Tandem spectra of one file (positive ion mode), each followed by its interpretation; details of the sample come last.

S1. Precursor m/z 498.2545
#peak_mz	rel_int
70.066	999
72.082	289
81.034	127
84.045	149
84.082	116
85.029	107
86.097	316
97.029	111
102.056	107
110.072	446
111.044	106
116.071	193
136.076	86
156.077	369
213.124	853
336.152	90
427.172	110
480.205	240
By mass alone: 156.077 C6H10N3O2+, 136.076 C8H10NO+, 116.071 C5H10NO2+, 111.044 C6H7O2+, 110.072 C5H8N3+, 102.056 C4H8NO2+, 97.029 C5H5O2+, 86.097 C5H12N+, 85.029 C4H5O2+, 84.082 C5H10N+, 84.045 C4H6NO+, 81.034 C5H5O+, 72.082 C4H10N+, 70.066 C4H8N+. tR 6.4 min.

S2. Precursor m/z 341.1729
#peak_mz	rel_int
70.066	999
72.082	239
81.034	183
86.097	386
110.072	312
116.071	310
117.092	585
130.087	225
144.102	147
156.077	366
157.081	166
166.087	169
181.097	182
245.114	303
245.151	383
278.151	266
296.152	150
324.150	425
By mass alone: 166.087 C9H12NO2+, 156.077 C6H10N3O2+, 144.102 C7H14NO2+, 130.087 C6H12NO2+, 117.092 C6H13O2+, 116.071 C5H10NO2+, 110.072 C5H8N3+, 86.097 C5H12N+, 81.034 C5H5O+, 72.082 C4H10N+, 70.066 C4H8N+. Tentative formulas, best first: C16H26ClN4O2+ (74% of fragment height). tR 6.4 min.

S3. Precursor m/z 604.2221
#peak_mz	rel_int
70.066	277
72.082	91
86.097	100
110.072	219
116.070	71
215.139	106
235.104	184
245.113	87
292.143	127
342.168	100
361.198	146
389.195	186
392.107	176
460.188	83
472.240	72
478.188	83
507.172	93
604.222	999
By mass alone: 110.072 C5H8N3+, 72.082 C4H10N+, 70.066 C4H8N+. tR 6.4 min.

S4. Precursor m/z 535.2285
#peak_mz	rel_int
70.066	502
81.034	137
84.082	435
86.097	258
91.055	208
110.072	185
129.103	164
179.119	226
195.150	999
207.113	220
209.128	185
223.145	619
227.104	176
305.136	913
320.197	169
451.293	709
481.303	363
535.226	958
By mass alone: 129.103 C6H13N2O+, 110.072 C5H8N3+, 91.055 C7H7+, 86.097 C5H12N+, 84.082 C5H10N+, 81.034 C5H5O+, 70.066 C4H8N+. tR 6.4 min.

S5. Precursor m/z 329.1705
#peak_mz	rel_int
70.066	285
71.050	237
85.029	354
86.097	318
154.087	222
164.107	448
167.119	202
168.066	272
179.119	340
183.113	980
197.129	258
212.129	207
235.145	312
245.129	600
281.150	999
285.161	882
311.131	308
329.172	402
Likely formula C15H24N2O6 ([M+H]+, ion C15H25N2O6+). tR 6.4 min.
Assigned peaks: 70.066 C4H8N+ | 71.050 C4H7O+ | 85.029 C4H5O2+ | 86.097 C5H12N+ | 154.087 C8H12NO2+ | 164.107 C10H14NO+ | 167.119 C9H15N2O+ | 168.066 C8H10NO3+ | 179.119 C10H15N2O+ | 183.113 C9H15N2O2+ | 197.129 C10H17N2O2+ | 212.129 C11H18NO3+ | 235.145 C13H19N2O2+ | 245.129 C14H17N2O2+ | 281.150 C14H21N2O4+ | 329.172 precursor

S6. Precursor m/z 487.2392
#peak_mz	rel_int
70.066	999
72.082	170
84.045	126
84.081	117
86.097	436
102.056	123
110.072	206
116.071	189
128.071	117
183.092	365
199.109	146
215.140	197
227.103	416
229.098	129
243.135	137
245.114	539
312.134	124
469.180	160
Best ion formula, uncertain: C21H35N4O9+. tR 6.4 min.
Assigned peaks: 70.066 C4H8N+ | 72.082 C4H10N+ | 84.045 C4H6NO+ | 84.081 C5H10N+ | 86.097 C5H12N+ | 102.056 C4H8NO2+ | 110.072 C5H8N3+ | 116.071 C5H10NO2+ | 128.071 C6H10NO2+ | 183.092 C12H11N2+ | 199.109 C9H15N2O3+ | 215.140 C10H19N2O3+ | 227.103 C10H15N2O4+ | 229.098 C13H13N2O2+ | 243.135 C11H19N2O4+ | 245.114 C10H17N2O5+ | 312.134 C14H20N2O6+•

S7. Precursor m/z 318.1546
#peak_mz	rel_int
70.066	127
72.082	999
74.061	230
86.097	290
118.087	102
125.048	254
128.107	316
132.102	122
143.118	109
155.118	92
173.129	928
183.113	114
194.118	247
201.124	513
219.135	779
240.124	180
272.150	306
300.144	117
Likely formula C14H23NO7 ([M+H]+, ion C14H24NO7+). tR 6.4 min.
Assigned peaks: 70.066 C4H8N+ | 72.082 C4H10N+ | 74.061 C3H8NO+ | 86.097 C5H12N+ | 118.087 C5H12NO2+ | 125.048 C6H7NO2+• | 128.107 C7H14NO+ | 132.102 C6H14NO2+ | 194.118 C11H16NO2+ | 240.124 C12H18NO4+ | 272.150 C13H22NO5+

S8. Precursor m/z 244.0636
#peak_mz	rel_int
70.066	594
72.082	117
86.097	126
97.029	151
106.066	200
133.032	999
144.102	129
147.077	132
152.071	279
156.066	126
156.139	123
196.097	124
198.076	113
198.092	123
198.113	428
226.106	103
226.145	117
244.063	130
By mass alone: 156.066 C7H10NO3+, 152.071 C8H10NO2+, 106.066 C7H8N+, 97.029 C5H5O2+, 86.097 C5H12N+, 72.082 C4H10N+, 70.066 C4H8N+. tR 6.4 min.

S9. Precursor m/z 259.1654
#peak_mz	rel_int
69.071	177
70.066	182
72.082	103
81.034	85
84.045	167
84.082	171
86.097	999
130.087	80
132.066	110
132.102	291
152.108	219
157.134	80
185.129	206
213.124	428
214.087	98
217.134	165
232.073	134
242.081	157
Best ion formula, uncertain: C12H23N2O4+. Class: Carboxylic acids and derivatives. tR 6.4 min.
Assigned peaks: 69.071 C5H9+ | 70.066 C4H8N+ | 72.082 C4H10N+ | 81.034 C5H5O+ | 84.045 C4H6NO+ | 84.082 C5H10N+ | 86.097 C5H12N+ | 130.087 C6H12NO2+ | 132.066 C5H10NO3+ | 132.102 C6H14NO2+ | 152.108 C9H14NO+ | 157.134 C8H17N2O+ | 185.129 C9H17N2O2+ | 213.124 C10H17N2O3+

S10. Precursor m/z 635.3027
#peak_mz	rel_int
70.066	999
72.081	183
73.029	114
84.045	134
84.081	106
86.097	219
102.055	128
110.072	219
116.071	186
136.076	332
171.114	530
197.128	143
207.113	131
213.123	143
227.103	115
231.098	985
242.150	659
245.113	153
By mass alone: 171.114 C8H15N2O2+, 136.076 C8H10NO+, 116.071 C5H10NO2+, 110.072 C5H8N3+, 102.055 C4H8NO2+, 86.097 C5H12N+, 84.081 C5H10N+, 84.045 C4H6NO+, 73.029 C3H5O2+, 72.081 C4H10N+, 70.066 C4H8N+. Tentative formulas, best first: C29H43N6O10+ (100% of fragment height). tR 6.4 min.

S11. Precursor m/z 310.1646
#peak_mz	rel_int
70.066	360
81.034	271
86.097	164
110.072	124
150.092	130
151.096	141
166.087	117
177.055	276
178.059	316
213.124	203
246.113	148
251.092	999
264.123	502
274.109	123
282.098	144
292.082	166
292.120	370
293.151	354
Best ion formula, uncertain: C16H24NO5+. tR 6.5 min.
Assigned peaks: 70.066 C4H8N+ | 81.034 C5H5O+ | 86.097 C5H12N+ | 150.092 C9H12NO+ | 166.087 C9H12NO2+ | 177.055 C10H9O3+ | 246.113 C14H16NO3+ | 251.092 C13H15O5+ | 264.123 C14H18NO4+

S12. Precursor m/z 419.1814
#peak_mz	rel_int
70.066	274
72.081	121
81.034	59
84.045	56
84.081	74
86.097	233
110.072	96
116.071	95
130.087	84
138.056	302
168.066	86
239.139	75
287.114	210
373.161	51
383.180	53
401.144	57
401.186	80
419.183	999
By mass alone: 138.056 C7H8NO2+, 130.087 C6H12NO2+, 116.071 C5H10NO2+, 110.072 C5H8N3+, 86.097 C5H12N+, 84.081 C5H10N+, 84.045 C4H6NO+, 81.034 C5H5O+, 72.081 C4H10N+, 70.066 C4H8N+. tR 6.4 min.

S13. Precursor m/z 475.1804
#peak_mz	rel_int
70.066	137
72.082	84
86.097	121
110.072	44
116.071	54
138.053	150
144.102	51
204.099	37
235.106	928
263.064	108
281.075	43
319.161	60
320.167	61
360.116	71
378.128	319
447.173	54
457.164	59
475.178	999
By mass alone: 116.071 C5H10NO2+, 86.097 C5H12N+, 72.082 C4H10N+, 70.066 C4H8N+. tR 6.4 min.

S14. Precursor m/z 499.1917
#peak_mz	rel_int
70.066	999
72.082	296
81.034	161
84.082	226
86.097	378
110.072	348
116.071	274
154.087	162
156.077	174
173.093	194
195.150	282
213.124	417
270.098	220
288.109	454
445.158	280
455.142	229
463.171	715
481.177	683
By mass alone: 173.093 C7H13N2O3+, 156.077 C6H10N3O2+, 154.087 C8H12NO2+, 116.071 C5H10NO2+, 110.072 C5H8N3+, 86.097 C5H12N+, 84.082 C5H10N+, 81.034 C5H5O+, 72.082 C4H10N+, 70.066 C4H8N+. tR 6.4 min.

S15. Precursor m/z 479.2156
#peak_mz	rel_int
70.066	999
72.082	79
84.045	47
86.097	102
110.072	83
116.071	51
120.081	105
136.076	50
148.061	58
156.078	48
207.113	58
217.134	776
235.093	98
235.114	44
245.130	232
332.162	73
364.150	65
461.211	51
By mass alone: 148.061 C5H10NO4+, 120.081 C8H10N+, 116.071 C5H10NO2+, 110.072 C5H8N3+, 86.097 C5H12N+, 72.082 C4H10N+, 70.066 C4H8N+. tR 6.4 min.

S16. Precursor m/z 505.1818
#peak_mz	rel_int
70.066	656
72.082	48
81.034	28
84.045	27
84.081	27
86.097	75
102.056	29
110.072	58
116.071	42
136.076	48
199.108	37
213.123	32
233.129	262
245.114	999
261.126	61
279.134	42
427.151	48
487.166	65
By mass alone: 110.072 C5H8N3+, 86.097 C5H12N+, 70.066 C4H8N+. tR 6.4 min.

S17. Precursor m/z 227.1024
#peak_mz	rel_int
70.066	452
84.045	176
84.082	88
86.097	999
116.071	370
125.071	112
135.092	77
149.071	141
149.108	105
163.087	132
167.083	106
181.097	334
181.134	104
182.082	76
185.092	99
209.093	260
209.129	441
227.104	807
Likely formula C10H14N2O4 ([M+H]+, ion C10H15N2O4+). Class: Carboxylic acids and derivatives. tR 6.5 min.
Assigned peaks: 70.066 C4H8N+ | 84.045 C4H6NO+ | 84.082 C5H10N+ | 86.097 C5H12N+ | 116.071 C5H10NO2+ | 125.071 C6H9N2O+ | 135.092 C8H11N2+ | 149.071 C8H9N2O+ | 149.108 C9H13N2+ | 163.087 C9H11N2O+ | 167.083 C8H11N2O2+ | 181.097 C9H13N2O2+ | 182.082 C9H12NO3+ | 185.092 C8H13N2O3+ | 209.093 C10H13N2O3+ | 227.104 precursor

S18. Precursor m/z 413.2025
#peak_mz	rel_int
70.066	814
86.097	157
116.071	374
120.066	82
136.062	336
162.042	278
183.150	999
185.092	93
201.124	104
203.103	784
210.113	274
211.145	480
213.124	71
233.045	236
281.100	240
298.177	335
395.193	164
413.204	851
Likely formula C18H28N4O7 ([M+H]+, ion C18H29N4O7+). tR 6.4 min.
Assigned peaks: 70.066 C4H8N+ | 86.097 C5H12N+ | 116.071 C5H10NO2+ | 120.066 C4H10NO3+ | 183.150 C10H19N2O+ | 185.092 C8H13N2O3+ | 201.124 C9H17N2O3+ | 203.103 C8H15N2O4+ | 210.113 C11H16NO3+ | 211.145 C11H19N2O2+ | 213.124 C10H17N2O3+ | 298.177 C14H24N3O4+ | 395.193 C18H27N4O6+ | 413.204 precursor

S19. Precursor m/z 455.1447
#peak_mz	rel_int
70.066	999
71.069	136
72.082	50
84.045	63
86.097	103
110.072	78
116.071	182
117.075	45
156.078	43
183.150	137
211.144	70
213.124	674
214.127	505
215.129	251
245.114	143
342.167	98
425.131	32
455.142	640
By mass alone: 116.071 C5H10NO2+, 110.072 C5H8N3+, 86.097 C5H12N+, 84.045 C4H6NO+, 72.082 C4H10N+, 70.066 C4H8N+. tR 6.4 min.

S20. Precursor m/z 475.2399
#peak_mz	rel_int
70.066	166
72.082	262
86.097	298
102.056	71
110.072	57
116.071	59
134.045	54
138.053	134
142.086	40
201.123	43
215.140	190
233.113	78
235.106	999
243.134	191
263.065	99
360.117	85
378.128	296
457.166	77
By mass alone: 116.071 C5H10NO2+, 110.072 C5H8N3+, 102.056 C4H8NO2+, 86.097 C5H12N+, 72.082 C4H10N+, 70.066 C4H8N+. tR 6.4 min.

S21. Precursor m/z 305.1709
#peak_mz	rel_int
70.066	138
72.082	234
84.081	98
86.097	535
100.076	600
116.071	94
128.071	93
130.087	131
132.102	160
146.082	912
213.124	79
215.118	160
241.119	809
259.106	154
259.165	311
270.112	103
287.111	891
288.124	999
Likely formula C13H24N2O6 ([M+H]+, ion C13H25N2O6+). Class: Carboxylic acids and derivatives. tR 6.4 min.
Assigned peaks: 70.066 C4H8N+ | 72.082 C4H10N+ | 84.081 C5H10N+ | 86.097 C5H12N+ | 100.076 C5H10NO+ | 116.071 C5H10NO2+ | 128.071 C6H10NO2+ | 130.087 C6H12NO2+ | 132.102 C6H14NO2+ | 146.082 C6H12NO3+ | 213.124 C10H17N2O3+ | 215.118 C13H15N2O+ | 241.119 C11H17N2O4+ | 259.106 C11H17NO6+•

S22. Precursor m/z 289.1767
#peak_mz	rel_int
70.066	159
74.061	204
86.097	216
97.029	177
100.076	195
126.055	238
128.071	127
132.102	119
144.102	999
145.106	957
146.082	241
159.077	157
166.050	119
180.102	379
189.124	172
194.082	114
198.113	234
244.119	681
Losses from the precursor: C2H7N to 244.119, C8H13NO5 to 86.097. By mass alone: 159.077 C6H11N2O3+, 146.082 C6H12NO3+, 144.102 C7H14NO2+, 132.102 C6H14NO2+, 128.071 C6H10NO2+, 126.055 C6H8NO2+, 100.076 C5H10NO+, 97.029 C5H5O2+, 86.097 C5H12N+, 74.061 C3H8NO+, 70.066 C4H8N+. tR 6.4 min.

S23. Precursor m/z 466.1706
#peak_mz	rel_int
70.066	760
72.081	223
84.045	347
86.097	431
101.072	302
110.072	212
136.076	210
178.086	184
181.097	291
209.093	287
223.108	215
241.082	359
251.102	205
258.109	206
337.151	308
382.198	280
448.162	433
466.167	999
Losses from the precursor: H2O to 448.162. Tentative formulas, best first: C19H30N3NaO7P+ (96% of fragment height). The first would be C19H30N3O7P as [M+Na]+. If C19H30N3NaO7P+: main product ions: 448.162 C19H28N3NaO6P+, 251.102 C8H21NaO5P+, 223.108 C11H15N2O3+, 209.093 C10H13N2O3+, 181.097 C9H13N2O2+, 178.086 C10H12NO2+, 136.076 C8H10NO+, 110.072 C5H8N3+, 101.072 C4H9N2O+, 86.097 C5H12N+, 84.045 C4H6NO+, 72.081 C4H10N+, 70.066 C4H8N+. tR 6.4 min.

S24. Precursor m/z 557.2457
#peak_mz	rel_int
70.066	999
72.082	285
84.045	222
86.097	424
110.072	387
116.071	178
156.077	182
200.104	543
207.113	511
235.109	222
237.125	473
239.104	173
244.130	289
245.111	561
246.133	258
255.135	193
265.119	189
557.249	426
By mass alone: 156.077 C6H10N3O2+, 116.071 C5H10NO2+, 110.072 C5H8N3+, 86.097 C5H12N+, 84.045 C4H6NO+, 72.082 C4H10N+, 70.066 C4H8N+. Tentative formulas, best first: C25H41N4O6S2+ (96% of fragment height). tR 6.4 min.

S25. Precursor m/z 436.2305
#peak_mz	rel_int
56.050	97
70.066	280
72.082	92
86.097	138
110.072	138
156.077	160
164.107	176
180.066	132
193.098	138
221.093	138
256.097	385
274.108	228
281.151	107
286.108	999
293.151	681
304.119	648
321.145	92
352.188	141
By mass alone: 156.077 C6H10N3O2+, 110.072 C5H8N3+, 86.097 C5H12N+, 72.082 C4H10N+, 70.066 C4H8N+. tR 6.4 min.

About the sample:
Source given for the study: cereal vinegar sediment (food)
Instrument: Q Exactive HF-X
Study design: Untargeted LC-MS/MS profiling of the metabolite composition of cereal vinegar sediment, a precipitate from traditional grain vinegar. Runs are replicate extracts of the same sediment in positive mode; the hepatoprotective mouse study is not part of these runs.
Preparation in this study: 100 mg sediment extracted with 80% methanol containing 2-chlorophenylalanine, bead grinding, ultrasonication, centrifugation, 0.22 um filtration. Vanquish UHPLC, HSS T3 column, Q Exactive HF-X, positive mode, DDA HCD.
Material: cereal vinegar sediment
Extract: 80% methanol
Method: positive mode, HSS T3, Q Exactive HF-X
Title: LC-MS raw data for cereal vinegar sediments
Tags: cereal vinegar sediment, LC-MS
